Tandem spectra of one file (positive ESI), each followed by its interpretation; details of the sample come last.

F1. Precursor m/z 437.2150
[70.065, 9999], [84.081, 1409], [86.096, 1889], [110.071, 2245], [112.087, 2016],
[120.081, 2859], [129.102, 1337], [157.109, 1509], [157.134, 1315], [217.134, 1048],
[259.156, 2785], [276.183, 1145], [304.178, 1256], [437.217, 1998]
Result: Ion C19H29N6O6+, likely [M+H]+ of C19H28N6O6; structure open. Likely class: Polypeptides. Elutes at 96 s.
Peaks:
437.217 precursor
304.178 C17H24N2O3+•
276.183 C14H22N5O+
259.156 C14H19N4O+
217.134 C13H17N2O+
157.134 C8H17N2O+
157.109 C6H13N4O+
129.102 C6H13N2O+
120.081 C8H10N+
112.087 C5H10N3+
110.071 C5H8N3+
86.096 C5H12N+
84.081 C5H10N+
70.065 C4H8N+
Possible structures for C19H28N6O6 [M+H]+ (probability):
Arg-Phe-Asp, NC(N)=NCCCC(N)C(=O)NC(Cc1ccccc1)C(=O)NC(CC(=O)O)C(=O)O (20%)
Phe-Arg-Asp, NC(N)=NCCCC(NC(=O)C(N)Cc1ccccc1)C(=O)NC(CC(=O)O)C(=O)O (12%)
Asp-Phe-Arg, NC(N)=NCCCC(NC(=O)C(Cc1ccccc1)NC(=O)C(N)CC(=O)O)C(=O)O (8%)
Arg-Asp-Phe, NC(N)=NCCCC(N)C(=O)NC(CC(=O)O)C(=O)NC(Cc1ccccc1)C(=O)O (8%)
phenylalanylaspartylarginine, NC(N)=NCCCC(NC(=O)C(CC(=O)O)NC(=O)C(N)Cc1ccccc1)C(=O)O (3%)
other (49%)

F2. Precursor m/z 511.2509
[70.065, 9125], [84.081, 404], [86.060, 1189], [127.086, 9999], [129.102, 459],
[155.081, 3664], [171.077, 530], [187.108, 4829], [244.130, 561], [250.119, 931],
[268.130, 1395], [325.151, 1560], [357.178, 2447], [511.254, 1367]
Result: [M+H]+ of C22H34N6O8; a weak lead is CC(NC(=O)C1CCCN1C(=O)CNC(=O)C1CC(O)CN1C(=O)C1CCCN1C(=O)CN)C(=O)O or something close to it. Likely class: Polypeptides. Elutes at 98 s.
Peaks:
511.254 precursor
357.178 C15H25N4O6+
325.151 C14H21N4O5+
268.130 C12H18N3O4+
250.119 C12H16N3O3+
187.108 C8H15N2O3+
171.077 C7H11N2O3+
155.081 C7H11N2O2+
129.102 C6H13N2O+
127.086 C6H11N2O+
86.060 C4H8NO+
84.081 C5H10N+
70.065 C4H8N+
Possible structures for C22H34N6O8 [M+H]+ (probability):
CC(NC(=O)C1CCCN1C(=O)CNC(=O)C1CC(O)CN1C(=O)C1CCCN1C(=O)CN)C(=O)O (65%)
other (35%)

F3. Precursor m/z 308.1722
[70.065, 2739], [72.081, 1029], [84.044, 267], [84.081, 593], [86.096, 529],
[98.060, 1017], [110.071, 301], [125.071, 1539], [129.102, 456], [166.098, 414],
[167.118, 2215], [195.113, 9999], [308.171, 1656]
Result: Ion C14H22N5O3+, likely [M+H]+ of C14H21N5O3; structure open. A better scan would help confirm this. Elutes at 107 s.
Peaks:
308.171 precursor
195.113 C10H15N2O2+
167.118 C9H15N2O+
166.098 C8H12N3O+
129.102 C6H13N2O+
125.071 C6H9N2O+
98.060 C5H8NO+
86.096 C5H12N+
84.081 C5H10N+
72.081 C4H10N+
70.065 C4H8N+

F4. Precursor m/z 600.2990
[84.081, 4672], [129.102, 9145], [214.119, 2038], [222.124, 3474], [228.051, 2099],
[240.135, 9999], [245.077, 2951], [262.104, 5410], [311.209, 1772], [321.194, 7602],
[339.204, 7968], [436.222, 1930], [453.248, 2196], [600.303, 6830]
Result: By mass alone: 129.102 C6H13N2O+, 84.081 C5H10N+. No confident formula. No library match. Elutes at 104 s.

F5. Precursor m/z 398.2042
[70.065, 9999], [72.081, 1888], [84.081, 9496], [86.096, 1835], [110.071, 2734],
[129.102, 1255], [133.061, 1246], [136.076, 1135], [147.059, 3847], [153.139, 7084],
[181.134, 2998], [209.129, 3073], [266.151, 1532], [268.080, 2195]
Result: [M+H]+ of C17H27N5O6; a weak lead is CC(NC(=O)C1CCCN1C(=O)CN)C(=O)NCC(=O)N1CCCC1C(=O)O or something close to it. A better scan would help confirm this. Elutes at 108 s.
Peaks:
268.080 C10H12N4O5+•
266.151 C13H20N3O3+
209.129 C11H17N2O2+
181.134 C10H17N2O+
153.139 C9H17N2+
136.076 C8H10NO+
133.061 C4H9N2O3+
129.102 C6H13N2O+
110.071 C5H8N3+
86.096 C5H12N+
84.081 C5H10N+
72.081 C4H10N+
70.065 C4H8N+
Possible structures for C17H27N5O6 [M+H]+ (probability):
CC(NC(=O)C1CCCN1C(=O)CN)C(=O)NCC(=O)N1CCCC1C(=O)O (65%)
other (35%)

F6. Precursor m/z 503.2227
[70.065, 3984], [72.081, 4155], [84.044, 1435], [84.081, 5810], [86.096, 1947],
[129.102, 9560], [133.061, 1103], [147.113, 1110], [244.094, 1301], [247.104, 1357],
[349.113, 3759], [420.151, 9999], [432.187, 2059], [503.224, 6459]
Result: By mass alone: 147.113 C6H15N2O2+, 129.102 C6H13N2O+, 86.096 C5H12N+, 84.081 C5H10N+, 84.044 C4H6NO+, 72.081 C4H10N+, 70.065 C4H8N+. Candidate ion formulas, none certain: C22H35N2O11+, score 0.11. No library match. Elutes at 99 s.

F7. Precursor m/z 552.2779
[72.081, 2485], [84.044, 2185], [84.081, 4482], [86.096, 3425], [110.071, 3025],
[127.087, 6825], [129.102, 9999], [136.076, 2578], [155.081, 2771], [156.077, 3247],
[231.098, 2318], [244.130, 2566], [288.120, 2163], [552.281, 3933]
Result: Tentative composition C24H38N7O8+. This ion alone may not settle the call. Elutes at 116 s.
Peaks:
552.281 precursor
156.077 C6H10N3O2+
155.081 C7H11N2O2+
136.076 C8H10NO+
129.102 C6H13N2O+
127.087 C6H11N2O+
110.071 C5H8N3+
86.096 C5H12N+
84.081 C5H10N+
84.044 C4H6NO+
72.081 C4H10N+

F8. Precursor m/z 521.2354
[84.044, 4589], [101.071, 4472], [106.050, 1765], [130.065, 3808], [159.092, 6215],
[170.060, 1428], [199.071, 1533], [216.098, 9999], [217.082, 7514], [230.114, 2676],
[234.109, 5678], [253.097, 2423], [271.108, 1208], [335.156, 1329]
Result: Tentative composition C23H33N6O8+. Likely class: Polypeptides. Elutes at 112 s.
Peaks:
335.156 C12H23N4O7+
271.108 C15H15N2O3+
253.097 C15H13N2O2+
234.109 C8H16N3O5+
230.114 C9H16N3O4+
217.082 C8H13N2O5+
216.098 C8H14N3O4+
199.071 C8H11N2O4+
170.060 C11H8NO+
159.092 C10H11N2+
130.065 C9H8N+
106.050 C3H8NO3+
101.071 C4H9N2O+
84.044 C4H6NO+
Possible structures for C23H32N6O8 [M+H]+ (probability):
CC(N)C(=O)NCC(=O)NC(C(=O)NC(Cc1c[nH]c2ccccc12)C(=O)NC(CO)C(=O)O)C(C)O (7%)
CC(O)C(NC(=O)C(N)Cc1c[nH]c2ccccc12)C(=O)NC(CCC(N)=O)C(=O)NC(CO)C(=O)O (in silico) (5%)
other (88%)

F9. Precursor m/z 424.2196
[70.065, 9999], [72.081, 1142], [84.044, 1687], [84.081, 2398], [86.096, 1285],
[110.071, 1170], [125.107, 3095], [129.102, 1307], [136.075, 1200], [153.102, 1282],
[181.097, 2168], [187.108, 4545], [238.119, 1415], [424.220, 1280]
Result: Tentative composition C19H30N5O6+. Elutes at 106 s.
Peaks:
424.220 precursor
238.119 C11H16N3O3+
187.108 C8H15N2O3+
181.097 C9H13N2O2+
153.102 C8H13N2O+
136.075 C8H10NO+
129.102 C6H13N2O+
125.107 C7H13N2+
110.071 C5H8N3+
86.096 C5H12N+
84.081 C5H10N+
84.044 C4H6NO+
72.081 C4H10N+
70.065 C4H8N+

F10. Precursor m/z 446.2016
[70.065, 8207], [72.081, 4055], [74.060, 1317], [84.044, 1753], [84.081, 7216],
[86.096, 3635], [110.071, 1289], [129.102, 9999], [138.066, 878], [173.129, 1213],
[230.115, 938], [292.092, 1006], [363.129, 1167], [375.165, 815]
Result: By mass alone: 173.129 C8H17N2O2+, 138.066 C6H8N3O+, 129.102 C6H13N2O+, 110.071 C5H8N3+, 86.096 C5H12N+, 84.081 C5H10N+, 84.044 C4H6NO+, 74.060 C3H8NO+, 72.081 C4H10N+, 70.065 C4H8N+. No confident formula. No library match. Elutes at 106 s.

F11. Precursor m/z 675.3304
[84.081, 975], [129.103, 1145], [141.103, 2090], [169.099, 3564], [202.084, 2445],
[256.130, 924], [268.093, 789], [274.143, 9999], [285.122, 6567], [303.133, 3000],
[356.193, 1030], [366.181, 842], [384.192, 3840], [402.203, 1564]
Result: Ion C27H47N8O12+, likely [M+H]+ of C27H46N8O12; structure open. Elutes at 115 s.
Peaks:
402.203 C21H28N3O5+
366.181 C21H24N3O3+
356.193 C15H26N5O5+
303.133 C16H19N2O4+
285.122 C16H17N2O3+
202.084 C8H8N7+
141.103 C7H13N2O+
129.103 C6H13N2O+
84.081 C5H10N+

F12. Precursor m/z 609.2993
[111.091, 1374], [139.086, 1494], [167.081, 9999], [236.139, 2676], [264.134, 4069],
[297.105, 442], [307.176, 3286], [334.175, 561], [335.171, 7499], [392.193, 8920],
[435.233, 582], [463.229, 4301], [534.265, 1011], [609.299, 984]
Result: Neutral losses: C2H5NO2 to 534.265. By mass alone: 167.081 C8H11N2O2+, 111.091 C6H11N2+. No confident formula. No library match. Elutes at 101 s.

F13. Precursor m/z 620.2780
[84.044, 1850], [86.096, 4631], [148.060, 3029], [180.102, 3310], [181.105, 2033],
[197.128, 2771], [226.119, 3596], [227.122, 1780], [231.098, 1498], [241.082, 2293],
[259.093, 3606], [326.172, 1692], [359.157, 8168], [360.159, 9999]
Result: Ion C25H42N5O13+, likely [M+H]+ of C25H41N5O13; structure open. Likely class: Polypeptides. A better scan would help confirm this. Elutes at 110 s.
Peaks:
359.157 C14H23N4O7+
326.172 C15H24N3O5+
259.093 C10H15N2O6+
241.082 C10H13N2O5+
231.098 C9H15N2O5+
226.119 C10H16N3O3+
197.128 C10H17N2O2+
180.102 C10H14NO2+
148.060 C5H10NO4+
86.096 C5H12N+
84.044 C4H6NO+
Possible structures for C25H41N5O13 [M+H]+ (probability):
CC(C)CC(N)C(=O)NC(C(=O)NC(CCC(=O)O)C(=O)NC(CCC(=O)O)C(=O)NC(CCC(=O)O)C(=O)O)C(C)O (in silico) (8%)
CCC(C)C(N)C(=O)NC(C(=O)NC(CCC(=O)O)C(=O)NC(CCC(=O)O)C(=O)NC(CCC(=O)O)C(=O)O)C(C)O (in silico) (4%)
other (88%)

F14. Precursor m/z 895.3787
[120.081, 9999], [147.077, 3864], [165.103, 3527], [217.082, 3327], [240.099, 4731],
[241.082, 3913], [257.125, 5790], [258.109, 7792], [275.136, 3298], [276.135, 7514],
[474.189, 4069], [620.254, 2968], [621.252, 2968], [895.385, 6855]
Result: By mass alone: 165.103 C9H13N2O+, 147.077 C5H11N2O3+, 120.081 C8H10N+. No confident formula. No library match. Elutes at 107 s.

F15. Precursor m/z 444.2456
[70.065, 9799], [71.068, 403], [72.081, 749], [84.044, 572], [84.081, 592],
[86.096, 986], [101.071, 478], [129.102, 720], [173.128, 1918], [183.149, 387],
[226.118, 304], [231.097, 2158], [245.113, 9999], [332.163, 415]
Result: Tentative composition C19H34N5O7+. Elutes at 113 s.
Peaks:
245.113 C10H17N2O5+
231.097 C9H15N2O5+
173.128 C8H17N2O2+
129.102 C6H13N2O+
101.071 C4H9N2O+
86.096 C5H12N+
84.081 C5H10N+
84.044 C4H6NO+
72.081 C4H10N+
70.065 C4H8N+

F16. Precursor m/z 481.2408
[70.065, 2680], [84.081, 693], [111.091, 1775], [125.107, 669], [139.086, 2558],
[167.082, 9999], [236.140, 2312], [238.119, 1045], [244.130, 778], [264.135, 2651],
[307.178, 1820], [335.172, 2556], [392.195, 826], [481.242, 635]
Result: Tentative composition C21H33N6O7+. A better scan would help confirm this. Elutes at 99 s.
Peaks:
481.242 precursor
264.135 C13H18N3O3+
244.130 C10H18N3O4+
238.119 C11H16N3O3+
236.140 C12H18N3O2+
167.082 C8H11N2O2+
139.086 C7H11N2O+
125.107 C7H13N2+
111.091 C6H11N2+
84.081 C5H10N+
70.065 C4H8N+

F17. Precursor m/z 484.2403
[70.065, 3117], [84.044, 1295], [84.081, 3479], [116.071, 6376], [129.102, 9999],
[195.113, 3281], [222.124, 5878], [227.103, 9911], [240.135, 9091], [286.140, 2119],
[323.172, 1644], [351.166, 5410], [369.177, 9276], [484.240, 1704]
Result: Ion C21H34N5O8+, likely [M+H]+ of C21H33N5O8; structure open. Elutes at 100 s.
Peaks:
484.240 precursor
369.177 C16H25N4O6+
351.166 C16H23N4O5+
323.172 C15H23N4O4+
286.140 C12H20N3O5+
240.135 C11H18N3O3+
227.103 C10H15N2O4+
222.124 C11H16N3O2+
195.113 C10H15N2O2+
129.102 C6H13N2O+
116.071 C5H10NO2+
84.081 C5H10N+
84.044 C4H6NO+
70.065 C4H8N+
Possible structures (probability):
NCCCCC(NC(=O)C1CCC(=O)N1)C(=O)NC(CCC(=O)O)C(=O)N1CCCC1C(=O)O as [M+H]+ (in silico) (7%)
NCCCCC(NC(=O)C(N)CCC(=O)O)C(=O)NC(CCC(=O)O)C(=O)N1CCCC1C(=O)O as [M+H-H2O]+ (in silico) (5%)
other (88%)

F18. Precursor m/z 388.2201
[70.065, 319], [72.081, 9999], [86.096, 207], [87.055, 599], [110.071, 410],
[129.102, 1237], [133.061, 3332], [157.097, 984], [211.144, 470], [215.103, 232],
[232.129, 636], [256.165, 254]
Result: Tentative composition C16H30N5O6+. This spectrum alone may not be enough to confirm it. Elutes at 109 s.
Peaks:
232.129 C9H18N3O4+
211.144 C11H19N2O2+
157.097 C7H13N2O2+
133.061 C4H9N2O3+
129.102 C6H13N2O+
110.071 C5H8N3+
87.055 C3H7N2O+
72.081 C4H10N+
Possible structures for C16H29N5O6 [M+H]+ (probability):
Leu-Gln-Gln, CC(C)CC(N)C(=O)NC(CCC(N)=O)C(=O)NC(CCC(N)=O)C(=O)O (11%)
other (89%)

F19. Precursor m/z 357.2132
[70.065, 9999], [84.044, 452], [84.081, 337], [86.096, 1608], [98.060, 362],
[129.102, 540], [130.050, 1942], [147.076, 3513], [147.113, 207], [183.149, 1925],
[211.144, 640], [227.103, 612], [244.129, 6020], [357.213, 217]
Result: [M+H]+ of C16H28N4O5; a weak lead is Ile-Pro-Gln, CCC(C)C(N)C(=O)N1CCCC1C(=O)NC(CCC(N)=O)C(=O)O or something close to it. Elutes at 117 s.
Peaks:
357.213 precursor
244.129 C10H18N3O4+
227.103 C10H15N2O4+
211.144 C11H19N2O2+
183.149 C10H19N2O+
147.076 C5H11N2O3+
130.050 C5H8NO3+
129.102 C6H13N2O+
86.096 C5H12N+
84.044 C4H6NO+
70.065 C4H8N+
Possible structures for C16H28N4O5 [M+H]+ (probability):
Leu-Pro-Gln, CC(C)CC(N)C(=O)N1CCCC1C(=O)NC(CCC(N)=O)C(=O)O (24%)
Ile-Pro-Gln, CCC(C)C(N)C(=O)N1CCCC1C(=O)NC(CCC(N)=O)C(=O)O (15%)
other (61%)

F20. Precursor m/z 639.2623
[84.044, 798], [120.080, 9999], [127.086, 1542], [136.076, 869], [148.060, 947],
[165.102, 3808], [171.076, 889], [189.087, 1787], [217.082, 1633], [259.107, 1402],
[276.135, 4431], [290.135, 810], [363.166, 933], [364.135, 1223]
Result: By mass alone: 171.076 C7H11N2O3+, 136.076 C8H10NO+, 120.080 C8H10N+, 84.044 C4H6NO+. Candidate ion formulas, none certain: C26H43N2O16+, score 0.09. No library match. Elutes at 116 s.

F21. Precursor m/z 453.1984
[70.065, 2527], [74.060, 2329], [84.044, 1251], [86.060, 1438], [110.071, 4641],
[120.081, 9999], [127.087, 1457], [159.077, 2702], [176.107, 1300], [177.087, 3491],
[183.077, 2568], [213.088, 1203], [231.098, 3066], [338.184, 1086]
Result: Ion C20H29N4O8+, likely [M+H]+ of C20H28N4O8; structure open. Elutes at 116 s.
Peaks:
338.184 C17H26N2O5+•
231.098 C9H15N2O5+
213.088 C9H13N2O4+
183.077 C8H11N2O3+
177.087 C6H13N2O4+
176.107 C11H14NO+
159.077 C6H11N2O3+
127.087 C6H11N2O+
120.081 C8H10N+
110.071 C5H8N3+
86.060 C4H8NO+
84.044 C4H6NO+
74.060 C3H8NO+
70.065 C4H8N+

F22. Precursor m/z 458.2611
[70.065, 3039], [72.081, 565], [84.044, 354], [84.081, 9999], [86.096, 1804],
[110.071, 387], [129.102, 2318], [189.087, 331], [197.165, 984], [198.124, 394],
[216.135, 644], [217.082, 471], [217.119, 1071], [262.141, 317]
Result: Ion C20H36N5O7+, likely [M+H]+ of C20H35N5O7; structure open. Elutes at 105 s.
Peaks:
217.119 C9H17N2O4+
217.082 C8H13N2O5+
216.135 C9H18N3O3+
197.165 C11H21N2O+
129.102 C6H13N2O+
86.096 C5H12N+
84.081 C5H10N+
72.081 C4H10N+
70.065 C4H8N+

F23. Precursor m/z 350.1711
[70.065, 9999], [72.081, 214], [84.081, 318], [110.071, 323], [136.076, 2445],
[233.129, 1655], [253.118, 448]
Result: [M+H]+ of C17H23N3O5; a weak lead is Pro-Tyr-Ala, CC(NC(=O)C(Cc1ccc(O)cc1)NC(=O)C1CCCN1)C(=O)O or something close to it. Elutes at 110 s.
Peaks:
253.118 C12H17N2O4+
233.129 C13H17N2O2+
136.076 C8H10NO+
70.065 C4H8N+
Possible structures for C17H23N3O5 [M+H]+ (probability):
Pro-Tyr-Ala, CC(NC(=O)C(Cc1ccc(O)cc1)NC(=O)C1CCCN1)C(=O)O (68%)
other (32%)

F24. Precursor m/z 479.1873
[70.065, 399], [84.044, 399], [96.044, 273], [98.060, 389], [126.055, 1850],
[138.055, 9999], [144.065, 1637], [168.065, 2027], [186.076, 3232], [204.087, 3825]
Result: Likely (NAG)(NAM)-None, CC(=O)NC1C(OC2C(CO)OC(O)C(NC(C)=O)C2OC(C)C(=O)O)OC(CO)C(O)C1O or a close isomer (C19H32N2O13, [M+H-H2O]+). Likely class: Organooxygen compounds. Elutes at 105 s.
Peaks:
204.087 C8H14NO5+
186.076 C8H12NO4+
168.065 C8H10NO3+
144.065 C6H10NO3+
138.055 C7H8NO2+
126.055 C6H8NO2+
Possible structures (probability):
(NAG)(NAM)-None, CC(=O)NC1C(OC2C(CO)OC(O)C(NC(C)=O)C2OC(C)C(=O)O)OC(CO)C(O)C1O as [M+H-H2O]+ (48%)
(NAG)(anNAM)-None, CC(=O)NC1C(OC2C3COC(O3)C(NC(C)=O)C2OC(C)C(=O)O)OC(CO)C(O)C1O as [M+H]+ (7%)
beta-MurNAc-(1->4)-GlcpNAc, CC(=O)NC1C(O)OC(CO)C(OC2OC(CO)C(O)C(OC(C)C(=O)O)C2NC(C)=O)C1O as [M+H-H2O]+ (7%)
CC(=O)NC1C(OC(=O)C(C)OC2C(O)C(CO)OC(O)C2NC(C)=O)OC(CO)C(O)C1O as [M+H-H2O]+ (3%)
other (35%)

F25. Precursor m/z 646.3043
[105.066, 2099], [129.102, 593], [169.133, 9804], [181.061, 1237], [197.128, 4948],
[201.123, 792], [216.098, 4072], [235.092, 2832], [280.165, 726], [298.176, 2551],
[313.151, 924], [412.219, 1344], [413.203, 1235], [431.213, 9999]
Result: By mass alone: 169.133 C9H17N2O+, 105.066 C3H9N2O2+. No confident formula. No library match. Elutes at 102 s.

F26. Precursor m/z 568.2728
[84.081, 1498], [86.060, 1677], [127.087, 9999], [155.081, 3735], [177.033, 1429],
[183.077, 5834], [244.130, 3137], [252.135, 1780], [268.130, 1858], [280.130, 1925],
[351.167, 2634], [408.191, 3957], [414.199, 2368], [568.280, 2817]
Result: Tentative composition C24H38N7O9+. Elutes at 100 s.
Peaks:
414.199 C17H28N5O7+
351.167 C16H23N4O5+
252.135 C12H18N3O3+
183.077 C8H11N2O3+
155.081 C7H11N2O2+
127.087 C6H11N2O+
86.060 C4H8NO+
84.081 C5H10N+

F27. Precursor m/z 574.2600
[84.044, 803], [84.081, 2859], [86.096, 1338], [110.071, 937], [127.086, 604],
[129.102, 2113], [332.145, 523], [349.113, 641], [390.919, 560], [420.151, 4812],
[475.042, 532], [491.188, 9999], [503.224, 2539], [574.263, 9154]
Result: By mass alone: 129.102 C6H13N2O+, 110.071 C5H8N3+, 86.096 C5H12N+, 84.081 C5H10N+, 84.044 C4H6NO+. Candidate ion formulas, none certain: C25H40N3O12+, score 0.11. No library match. Elutes at 108 s.

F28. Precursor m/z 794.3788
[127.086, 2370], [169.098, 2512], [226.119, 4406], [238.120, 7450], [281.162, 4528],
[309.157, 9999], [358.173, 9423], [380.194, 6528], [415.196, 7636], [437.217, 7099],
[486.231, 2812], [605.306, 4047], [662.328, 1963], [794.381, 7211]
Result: By mass alone: 127.086 C6H11N2O+. No confident formula. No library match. Elutes at 107 s.

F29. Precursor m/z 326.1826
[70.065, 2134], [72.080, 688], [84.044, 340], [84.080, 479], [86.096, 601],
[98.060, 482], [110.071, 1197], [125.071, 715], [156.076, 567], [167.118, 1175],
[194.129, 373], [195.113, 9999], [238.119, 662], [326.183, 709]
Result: Ion C14H24N5O4+, likely [M+H]+ of C14H23N5O4; structure open. Likely class: Carboxylic acids and derivatives. Elutes at 111 s.
Peaks:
326.183 precursor
238.119 C11H16N3O3+
195.113 C10H15N2O2+
167.118 C9H15N2O+
156.076 C6H10N3O2+
125.071 C6H9N2O+
110.071 C5H8N3+
98.060 C5H8NO+
86.096 C5H12N+
84.080 C5H10N+
72.080 C4H10N+
70.065 C4H8N+

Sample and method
Species: Burkholderia
Instrument: Orbitrap ID-X
Study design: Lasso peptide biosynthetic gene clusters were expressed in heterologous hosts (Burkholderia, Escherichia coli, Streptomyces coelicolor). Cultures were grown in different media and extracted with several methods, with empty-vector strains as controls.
Medium: M20
Method: Orbitrap ID-X LC-MS/MS
Extract: XAD resin
Dataset: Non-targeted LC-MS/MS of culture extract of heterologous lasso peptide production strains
